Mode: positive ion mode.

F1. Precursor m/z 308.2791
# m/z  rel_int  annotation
85.1018  2084  C6H13+
89.0603  10000
107.0707  526  C4H11O3+
133.0860  2842
151.0965  8091  C6H15O4+
229.2163  244
291.2529  2111  C16H35O4+ (NH3 lost)
[M+NH4]+ of C16H34O4; a weak lead is 2-[2-(2-decoxyethoxy)ethoxy]ethanol, CCCCCCCCCCOCCOCCOCCO or something close to it. Likely class: Organooxygen compounds. RT = 10.4 min.
Candidates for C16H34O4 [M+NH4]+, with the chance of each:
2-[2-(2-decoxyethoxy)ethoxy]ethanol, CCCCCCCCCCOCCOCCOCCO, p=0.56
2-[2-[2-(8-methylnonoxy)ethoxy]ethoxy]ethanol, CC(C)CCCCCCCOCCOCCOCCO, p=0.11
not listed, p=0.33

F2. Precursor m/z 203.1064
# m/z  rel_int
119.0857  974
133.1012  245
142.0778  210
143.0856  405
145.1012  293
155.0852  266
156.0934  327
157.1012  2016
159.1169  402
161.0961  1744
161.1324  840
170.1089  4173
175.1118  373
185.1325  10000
Ion formula C13H15O2+; adduct and structure open. RT = 10.4 min

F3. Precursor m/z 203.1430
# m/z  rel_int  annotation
119.0857  302  C9H11+ (C5H8O lost)
133.1013  92
143.0856  135  C11H11+ (C3H8O lost)
145.1012  96
155.0853  118
156.0935  109
157.1012  624  C12H13+ (C2H6O lost)
159.1169  110
161.0960  687  C11H13O+ (C3H6 lost)
161.1324  258  C12H17+ (C2H2O lost)
170.1089  1406  C13H14+•
175.1118  159  C12H15O+ (C2H4 lost)
185.1325  3135  C14H17+ (H2O lost)
203.1430  10000  C14H19O+ (precursor)
C14H19O+; most likely C14H18O as [M+H]+. No structure assigned. RT = 10.4 min

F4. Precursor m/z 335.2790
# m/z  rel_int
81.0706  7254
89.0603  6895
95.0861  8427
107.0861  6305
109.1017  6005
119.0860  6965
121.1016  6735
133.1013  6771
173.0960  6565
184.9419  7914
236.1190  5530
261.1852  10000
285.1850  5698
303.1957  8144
Ion formula C18H39O5+; adduct and structure open. A better scan would help confirm this. RT = 10.4 min

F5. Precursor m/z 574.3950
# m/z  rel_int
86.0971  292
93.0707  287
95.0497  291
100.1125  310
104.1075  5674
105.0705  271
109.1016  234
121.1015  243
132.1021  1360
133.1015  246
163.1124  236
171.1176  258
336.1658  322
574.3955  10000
Candidate ion formulas, none certain: C30H56NO9+ 0.80. Under C30H56NO9+: main product ions: 336.1658 C14H26NO8+, 171.1176 C13H15+, 163.1124 C11H15O+, 133.1015 C10H13+, 121.1015 C9H13+, 109.1016 C8H13+, 105.0705 C8H9+, 95.0497 C6H7O+, 93.0707 C7H9+. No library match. RT = 10.4 min

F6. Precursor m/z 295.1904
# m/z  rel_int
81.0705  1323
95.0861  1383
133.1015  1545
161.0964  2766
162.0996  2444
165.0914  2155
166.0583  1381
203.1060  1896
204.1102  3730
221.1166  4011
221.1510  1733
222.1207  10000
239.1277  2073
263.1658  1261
C17H27O4+; most likely C17H26O4 as [M+H]+. No structure assigned. RT = 10.4 min

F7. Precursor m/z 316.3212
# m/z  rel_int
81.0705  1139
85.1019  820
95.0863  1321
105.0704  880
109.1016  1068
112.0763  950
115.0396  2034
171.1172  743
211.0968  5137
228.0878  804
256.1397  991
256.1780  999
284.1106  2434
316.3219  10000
Tentative composition C19H42NO2+. The call may need more than this one scan. RT = 10.4 min

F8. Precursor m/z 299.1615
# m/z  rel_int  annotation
83.0861  2820  C6H11+
95.0861  690  C7H11+
98.9847  1844  H4O4P+
101.0965  3589  C6H13O+
119.0858  742  C9H11+
125.0001  667  C2H6O4P+
143.0106  1414  C2H8O5P+
197.1323  792
199.0731  10000  C6H16O5P+
225.1278  849
239.1432  1084
253.1954  617
267.1384  842
299.1632  5283  C12H28O6P+ (precursor)
[M+H]+ of C12H27O6P; probably Bis(2-butoxyethyl) hydrogen phosphate, CCCCOCCOP(=O)(O)OCCOCCCC or a near isomer. Likely class: Organic phosphoric acids and derivatives. RT = 10.4 min.
Candidates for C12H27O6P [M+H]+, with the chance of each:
Bis(2-butoxyethyl) hydrogen phosphate, CCCCOCCOP(=O)(O)OCCOCCCC, p=0.31
not listed, p=0.69

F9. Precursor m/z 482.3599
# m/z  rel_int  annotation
86.0970  984  C5H12N+
104.1075  10000  C5H14NO+
125.0001  618  C2H6O4P+
184.0734  1332  C5H15NO4P+
482.3607  1958  C24H53NO6P+ (precursor)
Likely the lipid LPC O-16:0 (C24H52NO6P, [M+H]+). RT = 10.4 min

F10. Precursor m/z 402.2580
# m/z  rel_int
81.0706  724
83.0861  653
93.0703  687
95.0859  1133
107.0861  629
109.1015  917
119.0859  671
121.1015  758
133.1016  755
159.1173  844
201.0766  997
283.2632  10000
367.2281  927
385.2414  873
Small ions: 159.1173 C12H15+, 133.1016 C10H13+, 121.1015 C9H13+, 119.0859 C9H11+, 109.1015 C8H13+, 107.0861 C8H11+, 95.0859 C7H11+, 93.0703 C7H9+, 83.0861 C6H11+, 81.0706 C6H9+. Formula: undetermined. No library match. RT = 10.4 min

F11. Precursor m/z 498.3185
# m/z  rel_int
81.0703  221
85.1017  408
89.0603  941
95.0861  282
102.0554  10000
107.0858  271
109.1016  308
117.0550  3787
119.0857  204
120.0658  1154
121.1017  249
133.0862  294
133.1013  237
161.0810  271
Small ions: 120.0658 C4H10NO3+, 117.0550 C5H9O3+, 102.0554 C4H8NO2+, 89.0603 C4H9O2+. Candidate ion formulas, none certain: C23H49NO8P+ 0.41. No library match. RT = 10.4 min

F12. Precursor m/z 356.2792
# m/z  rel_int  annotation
89.0601  2559
95.0497  1573  C6H7O+
95.0861  2128  C7H11+
107.0859  1937  C8H11+
109.1016  2039  C8H13+
115.0395  1906  C5H7O3+
119.0857  1670  C9H11+
121.0651  8965  C8H9O+
133.0862  1729
165.0910  4939  C10H13O2+
226.2165  5566  C14H28NO+
227.1275  10000
296.2020  1711
320.2582  2571
Ion formula C20H38NO4+; adduct and structure open. RT = 10.4 min

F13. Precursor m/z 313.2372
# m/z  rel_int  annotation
95.0860  1505  C7H11+
119.0859  1536  C9H11+
133.1012  2053  C10H13+
143.0856  1953  C11H11+
145.1013  1936  C11H13+
157.1012  2437  C12H13+
161.0961  4312  C11H13O+
189.0910  5493
189.1637  1561
199.1480  2537  C15H19+
217.1588  7593  C15H21O+ (C3H12O3 lost)
245.1535  4287
253.1584  1541
281.1296  10000
Ion formula C18H33O4+; adduct and structure open. A better scan would help confirm this. RT = 10.4 min

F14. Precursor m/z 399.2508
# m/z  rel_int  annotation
81.0706  975  C6H9+
83.0862  2744  C6H11+
95.0861  992  C7H11+
98.9847  1958  H4O4P+
101.0966  2382  C6H13O+ (piece *CCOCCCC)
107.0860  997  C8H11+
109.1017  828  C8H13+
119.0858  813  C9H11+
133.1017  871  C10H13+
143.0104  1757  C2H8O5P+
145.1011  809  C11H13+
199.0731  10000  C6H16O5P+
296.2957  1069
299.1621  4043  C12H28O6P+ (piece *OP(=O)(OCCOCCCC)OCCOCCCC)
[M+H]+ of C18H39O7P, probably Tri(butoxyethyl)phosphate, CCCCOCCOP(=O)(OCCOCCCC)OCCOCCCC. Likely class: Organic phosphoric acids and derivatives. RT = 10.5 min.
Candidates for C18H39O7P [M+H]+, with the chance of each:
Tri(butoxyethyl)phosphate, CCCCOCCOP(=O)(OCCOCCCC)OCCOCCCC, p=0.87
not listed, p=0.13

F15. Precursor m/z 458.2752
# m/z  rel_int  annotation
81.0706  2849  C6H9+
93.0704  2272  C7H9+
95.0498  2087  C6H7O+
95.0861  3118  C7H11+
105.0704  2271  C8H9+
107.0862  2412  C8H11+
109.1017  5078  C8H13+
111.0810  2710  C7H11O+
119.0859  2181  C9H11+
121.1016  2634  C9H13+
133.1014  2319  C10H13+
137.0963  10000  C9H13O+
157.1015  2673  C12H13+
237.1853  2029  C15H25O2+
C23H40NO8+; most likely C23H36O8 as [M+NH4]+. No structure assigned. RT = 10.5 min

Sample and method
Source given for the study: environmental samples
MS platform: Q Exactive
Preparation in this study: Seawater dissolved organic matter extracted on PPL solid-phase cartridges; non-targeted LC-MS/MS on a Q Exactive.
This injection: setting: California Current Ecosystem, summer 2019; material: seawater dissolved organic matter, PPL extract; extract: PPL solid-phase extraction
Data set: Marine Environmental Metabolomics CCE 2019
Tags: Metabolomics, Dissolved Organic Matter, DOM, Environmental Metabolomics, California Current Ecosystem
